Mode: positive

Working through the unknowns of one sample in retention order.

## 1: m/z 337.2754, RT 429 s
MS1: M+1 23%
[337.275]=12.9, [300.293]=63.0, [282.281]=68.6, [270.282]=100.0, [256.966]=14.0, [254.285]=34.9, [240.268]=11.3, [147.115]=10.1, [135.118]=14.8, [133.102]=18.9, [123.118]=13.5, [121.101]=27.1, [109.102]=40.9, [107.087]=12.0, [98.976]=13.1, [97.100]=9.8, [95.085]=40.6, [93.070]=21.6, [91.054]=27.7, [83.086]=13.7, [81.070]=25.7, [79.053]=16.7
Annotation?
Ion formula probably C21H37O3+. Some main peaks are unassigned, so the spectrum may be mixed.

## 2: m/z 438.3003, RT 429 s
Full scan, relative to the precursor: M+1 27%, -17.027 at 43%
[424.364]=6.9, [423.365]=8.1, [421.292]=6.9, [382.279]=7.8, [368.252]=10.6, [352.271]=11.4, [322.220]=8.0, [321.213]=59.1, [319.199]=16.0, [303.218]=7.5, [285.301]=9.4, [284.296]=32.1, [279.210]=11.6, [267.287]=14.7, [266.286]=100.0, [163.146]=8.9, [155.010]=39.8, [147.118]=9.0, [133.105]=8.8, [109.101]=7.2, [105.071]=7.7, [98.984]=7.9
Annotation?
A weak lead: LPE O-16:1, C21H44NO6P, [M+H]+.

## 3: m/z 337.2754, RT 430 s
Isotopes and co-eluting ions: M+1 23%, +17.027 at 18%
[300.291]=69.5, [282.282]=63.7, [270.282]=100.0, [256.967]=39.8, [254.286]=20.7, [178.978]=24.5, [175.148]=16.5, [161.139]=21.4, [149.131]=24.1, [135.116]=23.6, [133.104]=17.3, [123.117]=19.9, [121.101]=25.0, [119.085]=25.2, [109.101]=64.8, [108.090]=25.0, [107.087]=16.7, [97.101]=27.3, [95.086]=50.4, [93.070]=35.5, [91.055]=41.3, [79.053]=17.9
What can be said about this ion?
The ion is C21H37O3+. A better scan would help confirm this. Some main peaks are unassigned, so the spectrum may be mixed.

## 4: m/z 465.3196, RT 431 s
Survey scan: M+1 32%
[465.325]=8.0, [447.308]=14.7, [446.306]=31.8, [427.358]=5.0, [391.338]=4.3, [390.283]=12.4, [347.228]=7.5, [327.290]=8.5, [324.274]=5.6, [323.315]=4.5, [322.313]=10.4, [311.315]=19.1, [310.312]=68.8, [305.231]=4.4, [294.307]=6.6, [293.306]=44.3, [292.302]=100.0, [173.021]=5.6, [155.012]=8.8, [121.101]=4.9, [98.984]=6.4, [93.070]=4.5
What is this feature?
Likely the lipid LPE O-18:2 (C23H46NO6P, [M+H]+). The selected precursor is its M+1 isotope peak.

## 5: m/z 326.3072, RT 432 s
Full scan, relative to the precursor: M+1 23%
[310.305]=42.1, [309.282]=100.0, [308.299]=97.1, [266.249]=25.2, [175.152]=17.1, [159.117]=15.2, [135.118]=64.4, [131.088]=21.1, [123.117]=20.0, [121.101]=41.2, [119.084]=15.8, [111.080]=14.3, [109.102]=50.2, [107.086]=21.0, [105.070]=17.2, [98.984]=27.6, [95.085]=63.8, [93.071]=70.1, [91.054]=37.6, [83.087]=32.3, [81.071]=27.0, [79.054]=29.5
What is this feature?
A weak lead: NAE 18:1, C20H39NO2, [M+H]+.

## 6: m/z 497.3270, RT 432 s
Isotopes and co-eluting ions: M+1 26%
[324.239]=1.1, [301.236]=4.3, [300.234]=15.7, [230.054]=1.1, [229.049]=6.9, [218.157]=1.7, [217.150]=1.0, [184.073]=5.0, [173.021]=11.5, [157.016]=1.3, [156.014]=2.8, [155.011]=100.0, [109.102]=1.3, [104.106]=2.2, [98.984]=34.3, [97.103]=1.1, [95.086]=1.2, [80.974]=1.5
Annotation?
A weak lead: LPG O-18:1, C24H49O8P, [M+H]+.

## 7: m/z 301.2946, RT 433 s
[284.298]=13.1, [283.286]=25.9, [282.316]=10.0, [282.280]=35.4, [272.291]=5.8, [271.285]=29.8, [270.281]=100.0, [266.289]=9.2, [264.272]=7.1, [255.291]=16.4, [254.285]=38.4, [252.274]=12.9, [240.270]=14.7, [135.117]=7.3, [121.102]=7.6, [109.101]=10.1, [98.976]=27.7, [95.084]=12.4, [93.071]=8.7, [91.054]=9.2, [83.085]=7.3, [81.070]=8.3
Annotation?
C18H38NO2+; most likely C18H37NO2 as [M+H]+. No structure assigned. The selected precursor is its M+1 isotope peak.

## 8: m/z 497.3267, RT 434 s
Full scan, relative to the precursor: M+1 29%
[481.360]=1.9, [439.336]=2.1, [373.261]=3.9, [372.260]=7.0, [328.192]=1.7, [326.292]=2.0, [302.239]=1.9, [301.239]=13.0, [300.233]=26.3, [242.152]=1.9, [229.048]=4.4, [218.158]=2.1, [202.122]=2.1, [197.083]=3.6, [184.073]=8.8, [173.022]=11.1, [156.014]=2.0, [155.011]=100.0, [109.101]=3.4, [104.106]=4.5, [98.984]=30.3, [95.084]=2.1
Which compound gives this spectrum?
A weak lead: LPG O-18:1, C24H49O8P, [M+H]+.

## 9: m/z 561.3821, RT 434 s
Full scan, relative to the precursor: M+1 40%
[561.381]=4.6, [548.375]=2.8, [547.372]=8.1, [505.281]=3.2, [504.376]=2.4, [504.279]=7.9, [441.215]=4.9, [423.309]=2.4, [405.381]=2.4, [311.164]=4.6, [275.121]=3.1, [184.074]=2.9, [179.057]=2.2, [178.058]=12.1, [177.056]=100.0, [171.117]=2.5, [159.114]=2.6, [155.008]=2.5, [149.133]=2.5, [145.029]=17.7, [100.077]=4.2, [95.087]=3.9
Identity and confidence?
C33H53O7+; most likely C33H52O7 as [M+H]+. No structure assigned.
Structure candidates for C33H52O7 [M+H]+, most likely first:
  COc1cc(C=CC(=O)OCC2COC(=O)CCCCCCCCCCCCCCCCCCCO2)ccc1O (0.53)
  something else (0.47)

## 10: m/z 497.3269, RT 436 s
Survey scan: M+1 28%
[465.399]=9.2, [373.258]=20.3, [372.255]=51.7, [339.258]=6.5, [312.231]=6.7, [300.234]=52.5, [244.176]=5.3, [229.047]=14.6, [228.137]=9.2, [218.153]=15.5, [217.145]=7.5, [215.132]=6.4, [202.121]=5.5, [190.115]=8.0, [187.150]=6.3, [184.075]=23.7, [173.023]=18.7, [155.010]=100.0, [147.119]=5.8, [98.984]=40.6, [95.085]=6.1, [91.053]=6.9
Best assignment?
A weak lead: LPG O-18:1, C24H49O8P, [M+H]+. A better scan would help confirm this.

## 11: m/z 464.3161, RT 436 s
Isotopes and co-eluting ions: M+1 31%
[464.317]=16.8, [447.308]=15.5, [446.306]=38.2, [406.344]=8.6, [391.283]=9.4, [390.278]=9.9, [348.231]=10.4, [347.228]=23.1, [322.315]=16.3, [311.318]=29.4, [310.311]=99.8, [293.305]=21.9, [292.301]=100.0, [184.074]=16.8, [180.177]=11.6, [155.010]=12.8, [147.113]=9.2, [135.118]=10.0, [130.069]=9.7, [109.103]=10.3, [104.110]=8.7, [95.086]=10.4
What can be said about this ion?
Neutral losses: H2O to 446.306. C23H47NO6P+; most likely C23H46NO6P as [M+H]+. No structure assigned.

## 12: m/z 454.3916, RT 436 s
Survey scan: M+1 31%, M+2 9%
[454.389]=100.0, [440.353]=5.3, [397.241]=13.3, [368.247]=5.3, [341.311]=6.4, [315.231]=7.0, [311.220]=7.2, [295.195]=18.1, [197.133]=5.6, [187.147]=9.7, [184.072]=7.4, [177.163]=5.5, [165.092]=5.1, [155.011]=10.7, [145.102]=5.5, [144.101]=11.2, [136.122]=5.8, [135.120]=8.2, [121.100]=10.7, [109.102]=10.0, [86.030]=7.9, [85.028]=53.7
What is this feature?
Ion formula probably C27H52NO4+.

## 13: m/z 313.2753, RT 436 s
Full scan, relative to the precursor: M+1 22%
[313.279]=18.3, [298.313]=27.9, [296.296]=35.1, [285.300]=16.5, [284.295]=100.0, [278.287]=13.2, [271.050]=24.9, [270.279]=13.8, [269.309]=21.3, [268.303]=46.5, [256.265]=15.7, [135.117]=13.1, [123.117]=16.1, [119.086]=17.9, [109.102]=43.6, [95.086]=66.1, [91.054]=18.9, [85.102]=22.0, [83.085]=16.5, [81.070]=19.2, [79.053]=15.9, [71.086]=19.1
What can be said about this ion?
The ion is C19H37O3+. A better scan would help confirm this. Some main peaks are unassigned, so the spectrum may be mixed.

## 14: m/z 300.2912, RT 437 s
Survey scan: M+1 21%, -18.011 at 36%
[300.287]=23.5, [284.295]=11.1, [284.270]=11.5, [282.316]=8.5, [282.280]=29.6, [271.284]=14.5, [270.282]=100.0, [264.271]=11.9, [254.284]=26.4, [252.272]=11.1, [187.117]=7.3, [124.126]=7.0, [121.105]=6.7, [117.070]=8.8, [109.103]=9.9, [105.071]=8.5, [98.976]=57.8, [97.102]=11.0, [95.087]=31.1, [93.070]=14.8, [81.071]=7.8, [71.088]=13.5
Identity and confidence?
Neutral losses: H2O to 282.280, CH2O2 to 254.284. C18H38NO2+; most likely C18H37NO2 as [M+H]+. No structure assigned.

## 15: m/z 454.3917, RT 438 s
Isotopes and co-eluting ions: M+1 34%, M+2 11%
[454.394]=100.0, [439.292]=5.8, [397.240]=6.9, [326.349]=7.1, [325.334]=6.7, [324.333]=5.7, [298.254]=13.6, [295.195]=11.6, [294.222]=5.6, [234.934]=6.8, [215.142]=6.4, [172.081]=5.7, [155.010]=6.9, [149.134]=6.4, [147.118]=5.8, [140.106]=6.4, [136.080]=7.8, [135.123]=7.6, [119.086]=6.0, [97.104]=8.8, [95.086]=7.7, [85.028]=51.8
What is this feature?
Fragments with one fitting formula: 119.086 C9H11+, 95.086 C7H11+, 85.028 C4H5O2+. Ranked ion formulas (unconfirmed): C27H52NO4+, score 0.19. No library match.

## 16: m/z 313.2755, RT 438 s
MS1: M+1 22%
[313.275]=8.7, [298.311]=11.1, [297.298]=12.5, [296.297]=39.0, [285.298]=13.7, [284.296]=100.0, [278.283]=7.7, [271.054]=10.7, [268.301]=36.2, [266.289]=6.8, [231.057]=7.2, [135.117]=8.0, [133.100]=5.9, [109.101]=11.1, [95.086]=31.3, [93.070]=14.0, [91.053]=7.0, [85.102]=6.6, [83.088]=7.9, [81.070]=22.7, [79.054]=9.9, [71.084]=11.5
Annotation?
The ion is C19H37O3+. A better scan would help confirm this. Some main peaks are unassigned, so the spectrum may be mixed.

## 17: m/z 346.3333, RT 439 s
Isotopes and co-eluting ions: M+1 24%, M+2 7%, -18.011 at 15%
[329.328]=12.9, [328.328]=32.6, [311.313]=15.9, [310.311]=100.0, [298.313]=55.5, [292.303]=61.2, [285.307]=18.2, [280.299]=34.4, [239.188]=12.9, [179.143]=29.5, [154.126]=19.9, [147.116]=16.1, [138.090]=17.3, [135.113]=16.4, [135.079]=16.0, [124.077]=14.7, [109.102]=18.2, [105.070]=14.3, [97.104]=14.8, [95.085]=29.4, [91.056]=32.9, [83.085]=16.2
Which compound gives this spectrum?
Neutral losses: 2 H2O to 310.311. Ion formula probably C20H44NO3+.

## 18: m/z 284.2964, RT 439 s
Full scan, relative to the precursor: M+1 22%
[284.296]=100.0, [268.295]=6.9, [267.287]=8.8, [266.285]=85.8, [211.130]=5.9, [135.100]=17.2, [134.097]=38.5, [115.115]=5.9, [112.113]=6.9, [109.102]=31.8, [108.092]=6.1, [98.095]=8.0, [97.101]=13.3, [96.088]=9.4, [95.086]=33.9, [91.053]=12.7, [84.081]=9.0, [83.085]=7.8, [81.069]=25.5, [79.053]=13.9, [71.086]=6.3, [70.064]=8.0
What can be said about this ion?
Neutral losses: H2O to 266.285. C18H38NO+; most likely C18H37NO as [M+H]+. No structure assigned.

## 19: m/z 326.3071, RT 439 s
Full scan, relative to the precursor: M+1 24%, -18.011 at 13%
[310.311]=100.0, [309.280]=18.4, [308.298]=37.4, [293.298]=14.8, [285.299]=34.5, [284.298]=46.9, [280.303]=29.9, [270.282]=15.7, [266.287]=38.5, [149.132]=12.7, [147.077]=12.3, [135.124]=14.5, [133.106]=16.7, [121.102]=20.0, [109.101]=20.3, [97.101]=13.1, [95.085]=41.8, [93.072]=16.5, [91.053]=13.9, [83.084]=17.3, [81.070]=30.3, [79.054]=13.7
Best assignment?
Neutral losses: NH3 to 309.280. C20H40NO2+; most likely C20H39NO2 as [M+H]+. No structure assigned.

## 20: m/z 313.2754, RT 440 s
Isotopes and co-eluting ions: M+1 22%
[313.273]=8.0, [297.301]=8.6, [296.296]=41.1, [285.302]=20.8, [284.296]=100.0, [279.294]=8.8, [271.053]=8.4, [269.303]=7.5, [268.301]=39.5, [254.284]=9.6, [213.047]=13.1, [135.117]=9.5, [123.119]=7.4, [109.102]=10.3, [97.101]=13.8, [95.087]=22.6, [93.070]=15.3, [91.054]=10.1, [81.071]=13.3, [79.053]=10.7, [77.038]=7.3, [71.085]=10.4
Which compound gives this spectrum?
Ion formula probably C19H37O3+. This spectrum alone may not be enough to confirm it. Some main peaks are unassigned, so the spectrum may be mixed.

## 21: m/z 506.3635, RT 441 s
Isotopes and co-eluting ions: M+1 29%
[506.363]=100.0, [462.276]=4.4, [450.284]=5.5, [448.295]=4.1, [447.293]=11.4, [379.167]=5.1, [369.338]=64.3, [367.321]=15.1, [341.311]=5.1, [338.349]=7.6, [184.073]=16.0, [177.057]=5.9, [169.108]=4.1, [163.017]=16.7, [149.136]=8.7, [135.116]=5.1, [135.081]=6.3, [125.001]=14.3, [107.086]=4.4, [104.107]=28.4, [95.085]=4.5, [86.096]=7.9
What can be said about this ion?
Ion formula probably C26H53NO6P+.

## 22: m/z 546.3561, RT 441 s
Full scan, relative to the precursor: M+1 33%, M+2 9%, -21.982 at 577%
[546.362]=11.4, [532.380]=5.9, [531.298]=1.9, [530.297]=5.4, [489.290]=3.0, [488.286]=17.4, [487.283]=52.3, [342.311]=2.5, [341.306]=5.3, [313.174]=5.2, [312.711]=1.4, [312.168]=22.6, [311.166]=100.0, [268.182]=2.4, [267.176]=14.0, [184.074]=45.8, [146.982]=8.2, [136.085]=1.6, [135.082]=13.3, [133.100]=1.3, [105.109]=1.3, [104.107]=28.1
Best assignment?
Neutral losses: C3H9N to 487.283. The ion is C26H54NNaO7P+.
